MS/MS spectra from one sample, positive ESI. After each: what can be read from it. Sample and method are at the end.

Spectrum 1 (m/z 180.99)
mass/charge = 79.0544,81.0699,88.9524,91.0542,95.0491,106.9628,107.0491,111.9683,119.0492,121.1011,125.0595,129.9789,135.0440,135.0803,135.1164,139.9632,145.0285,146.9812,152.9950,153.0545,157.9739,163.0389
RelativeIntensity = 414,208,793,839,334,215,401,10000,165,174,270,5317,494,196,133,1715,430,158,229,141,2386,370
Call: Reads as inorganic or metal-containing ion. (p = 0.80). Retention 0.1 min.

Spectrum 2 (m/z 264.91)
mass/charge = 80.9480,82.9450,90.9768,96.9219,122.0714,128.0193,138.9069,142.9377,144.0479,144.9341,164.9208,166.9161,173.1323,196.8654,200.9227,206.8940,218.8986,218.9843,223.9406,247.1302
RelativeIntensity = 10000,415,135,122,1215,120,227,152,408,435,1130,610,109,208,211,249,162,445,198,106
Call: Reads as inorganic or metal-containing ion. (p = 0.80). Retention 0.6 min.

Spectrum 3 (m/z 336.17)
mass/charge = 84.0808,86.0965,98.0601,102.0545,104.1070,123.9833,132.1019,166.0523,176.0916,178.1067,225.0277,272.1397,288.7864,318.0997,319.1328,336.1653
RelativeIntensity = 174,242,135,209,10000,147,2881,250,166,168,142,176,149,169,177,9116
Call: Small ions: 132.1019 C6H14NO2+, 104.1070 C5H14NO+. Commonly read as 104.1070 (choline), though other structures fit. Retention 0.9 min.

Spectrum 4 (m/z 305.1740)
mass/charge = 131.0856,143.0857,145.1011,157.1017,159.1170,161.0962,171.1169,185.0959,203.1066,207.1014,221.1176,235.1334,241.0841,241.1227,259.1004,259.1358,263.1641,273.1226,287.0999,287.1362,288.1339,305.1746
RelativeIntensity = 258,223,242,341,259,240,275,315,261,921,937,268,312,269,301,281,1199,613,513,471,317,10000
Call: Small ions: 171.1169 C13H15+, 159.1170 C12H15+, 143.0857 C11H11+, 131.0856 C10H11+. Retention 3.6 min.

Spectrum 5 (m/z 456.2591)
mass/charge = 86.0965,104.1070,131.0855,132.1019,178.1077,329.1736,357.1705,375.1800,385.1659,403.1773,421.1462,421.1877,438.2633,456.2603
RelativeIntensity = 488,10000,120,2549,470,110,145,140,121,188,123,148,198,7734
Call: Small ions: 132.1019 C6H14NO2+, 104.1070 C5H14NO+. Commonly read as 104.1070 (choline), though other structures fit. Retention 5.9 min.

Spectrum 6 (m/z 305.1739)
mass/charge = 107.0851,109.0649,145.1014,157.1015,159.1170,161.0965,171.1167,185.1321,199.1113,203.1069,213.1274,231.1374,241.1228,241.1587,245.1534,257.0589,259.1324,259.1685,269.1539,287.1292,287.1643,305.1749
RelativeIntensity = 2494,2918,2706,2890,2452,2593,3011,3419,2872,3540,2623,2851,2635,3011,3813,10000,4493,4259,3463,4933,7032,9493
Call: Small ions: 171.1167 C13H15+, 159.1170 C12H15+, 109.0649 C7H9O+, 107.0851 C8H11+. Retention 6.0 min.

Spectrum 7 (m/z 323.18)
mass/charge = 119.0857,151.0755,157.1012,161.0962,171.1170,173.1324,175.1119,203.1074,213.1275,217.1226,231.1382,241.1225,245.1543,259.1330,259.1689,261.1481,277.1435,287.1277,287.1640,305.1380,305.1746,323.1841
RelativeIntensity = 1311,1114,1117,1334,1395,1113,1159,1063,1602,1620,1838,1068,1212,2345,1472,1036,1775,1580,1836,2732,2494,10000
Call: Reads as calcium adduct ion (CaC13H33NO3S+). (p = 0.54). Retention 6.5 min.

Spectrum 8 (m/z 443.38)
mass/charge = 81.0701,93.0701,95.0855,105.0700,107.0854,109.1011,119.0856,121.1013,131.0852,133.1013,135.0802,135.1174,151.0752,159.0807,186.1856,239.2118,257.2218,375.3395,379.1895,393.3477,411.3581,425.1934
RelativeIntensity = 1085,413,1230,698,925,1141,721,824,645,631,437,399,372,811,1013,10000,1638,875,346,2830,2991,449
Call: Small ions: 131.0852 C10H11+, 121.1013 C9H13+, 119.0856 C9H11+, 109.1011 C8H13+, 107.0854 C8H11+, 105.0700 C8H9+, 95.0855 C7H11+, 81.0701 C6H9+. Retention 7.3 min.

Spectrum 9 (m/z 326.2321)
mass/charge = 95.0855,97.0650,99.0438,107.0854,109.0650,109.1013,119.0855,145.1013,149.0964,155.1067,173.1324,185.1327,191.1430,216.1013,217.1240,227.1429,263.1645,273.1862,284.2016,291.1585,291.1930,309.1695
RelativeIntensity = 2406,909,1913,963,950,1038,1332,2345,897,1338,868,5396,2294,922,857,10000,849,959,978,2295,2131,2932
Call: Small ions: 155.1067 C9H15O2+, 149.0964 C10H13O+, 119.0855 C9H11+, 109.1013 C8H13+, 109.0650 C7H9O+, 107.0854 C8H11+, 99.0438 C5H7O2+, 97.0650 C6H9O+, 95.0855 C7H11+. Retention 7.7 min.

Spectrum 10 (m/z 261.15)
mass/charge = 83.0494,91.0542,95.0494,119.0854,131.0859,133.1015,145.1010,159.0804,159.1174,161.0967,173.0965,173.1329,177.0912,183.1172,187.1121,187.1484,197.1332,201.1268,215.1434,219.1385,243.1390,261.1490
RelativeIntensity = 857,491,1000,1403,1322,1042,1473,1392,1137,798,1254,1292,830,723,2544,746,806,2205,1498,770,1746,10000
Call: Small ions: 173.1329 C13H17+, 131.0859 C10H11+, 119.0854 C9H11+, 95.0494 C6H7O+, 91.0542 C7H7+, 83.0494 C5H7O+. Commonly read as 91.0542 (benzyl or tropylium), though other structures fit. Retention 8.6 min.

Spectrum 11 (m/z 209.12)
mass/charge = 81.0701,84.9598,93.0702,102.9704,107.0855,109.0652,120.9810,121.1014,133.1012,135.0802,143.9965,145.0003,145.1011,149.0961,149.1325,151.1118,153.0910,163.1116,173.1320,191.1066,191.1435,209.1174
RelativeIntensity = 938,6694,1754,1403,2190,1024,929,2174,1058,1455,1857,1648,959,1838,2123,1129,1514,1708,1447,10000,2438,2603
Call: Not annotated. Retention 8.7 min.

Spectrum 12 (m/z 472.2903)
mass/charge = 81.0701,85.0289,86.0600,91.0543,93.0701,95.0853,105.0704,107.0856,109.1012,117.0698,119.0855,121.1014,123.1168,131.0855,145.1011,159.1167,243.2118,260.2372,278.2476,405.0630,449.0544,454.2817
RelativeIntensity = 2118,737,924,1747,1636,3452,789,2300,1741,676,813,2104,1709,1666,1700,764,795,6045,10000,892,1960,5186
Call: Small ions: 159.1167 C12H15+, 131.0855 C10H11+, 123.1168 C9H15+, 121.1014 C9H13+, 119.0855 C9H11+, 117.0698 C9H9+, 109.1012 C8H13+, 107.0856 C8H11+, 95.0853 C7H11+, 93.0701 C7H9+, 91.0543 C7H7+, 86.0600 C4H8NO+, 85.0289 C4H5O2+, 81.0701 C6H9+. Commonly read as 91.0543 (benzyl or tropylium), though other structures fit. Retention 8.9 min.

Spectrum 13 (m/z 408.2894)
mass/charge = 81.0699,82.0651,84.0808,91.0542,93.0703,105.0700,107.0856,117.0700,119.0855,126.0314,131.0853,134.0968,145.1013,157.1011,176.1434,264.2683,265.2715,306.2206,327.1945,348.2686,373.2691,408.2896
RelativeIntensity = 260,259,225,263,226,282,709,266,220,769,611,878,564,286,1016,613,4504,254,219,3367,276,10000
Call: Small ions: 134.0968 C9H12N+, 131.0853 C10H11+, 117.0700 C9H9+, 107.0856 C8H11+, 105.0700 C8H9+, 93.0703 C7H9+, 91.0542 C7H7+, 82.0651 C5H8N+, 81.0699 C6H9+. Retention 9.0 min.

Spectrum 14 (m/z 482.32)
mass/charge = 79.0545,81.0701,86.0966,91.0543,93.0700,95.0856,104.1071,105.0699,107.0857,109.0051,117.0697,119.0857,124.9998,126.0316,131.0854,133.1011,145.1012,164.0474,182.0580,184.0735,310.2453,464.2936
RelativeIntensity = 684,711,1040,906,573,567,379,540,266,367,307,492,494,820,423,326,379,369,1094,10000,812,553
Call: Small ions: 105.0699 C8H9+, 95.0856 C7H11+, 93.0700 C7H9+, 91.0543 C7H7+, 86.0966 C5H12N+, 81.0701 C6H9+, 79.0545 C6H7+. Retention 9.8 min.

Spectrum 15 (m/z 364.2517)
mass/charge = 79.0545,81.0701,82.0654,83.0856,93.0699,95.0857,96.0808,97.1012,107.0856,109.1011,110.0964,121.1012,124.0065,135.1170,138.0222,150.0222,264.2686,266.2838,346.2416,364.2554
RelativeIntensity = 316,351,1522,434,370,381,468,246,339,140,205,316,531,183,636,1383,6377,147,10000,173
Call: Small ions: 82.0654 C5H8N+. Retention 10.0 min.

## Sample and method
Source given for the study: environmental samples
Acquired on: Q Exactive
Latitude and longitude as deposited: 34.85 N, 121.60 W
Extract: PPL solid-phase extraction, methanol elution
Material: seawater dissolved organic matter
Method: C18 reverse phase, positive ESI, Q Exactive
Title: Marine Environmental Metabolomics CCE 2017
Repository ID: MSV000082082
